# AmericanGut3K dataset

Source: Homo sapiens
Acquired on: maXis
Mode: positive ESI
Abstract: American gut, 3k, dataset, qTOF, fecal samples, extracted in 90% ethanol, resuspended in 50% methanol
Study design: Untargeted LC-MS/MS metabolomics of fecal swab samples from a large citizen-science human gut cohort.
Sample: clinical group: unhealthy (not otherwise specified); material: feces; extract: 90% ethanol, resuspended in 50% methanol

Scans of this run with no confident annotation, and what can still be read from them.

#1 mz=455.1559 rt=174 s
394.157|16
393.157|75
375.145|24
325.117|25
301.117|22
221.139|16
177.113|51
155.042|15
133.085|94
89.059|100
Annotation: Low-mass fragments fit 89.059 C4H9O2+. Possible markers: 89.059 (polyethylene glycol unit).

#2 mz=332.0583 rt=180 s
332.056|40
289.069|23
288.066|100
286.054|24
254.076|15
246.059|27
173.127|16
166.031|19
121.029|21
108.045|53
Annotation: Unknown.

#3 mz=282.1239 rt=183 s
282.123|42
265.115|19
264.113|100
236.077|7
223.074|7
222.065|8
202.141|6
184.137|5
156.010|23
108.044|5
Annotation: Ion C16H16N3O2+, likely [M+H]+ of C16H15N3O2; structure open. Estimated probability 0.88.
Annotated peaks: 108.044: C6H6NO+ loss of C10H10N2O | 222.065: C13H8N3O+ loss of C3H8O | 223.074: C15H11O2+ loss of CH5N3 | 264.113: C16H14N3O+ loss of H2O | 282.123: precursor
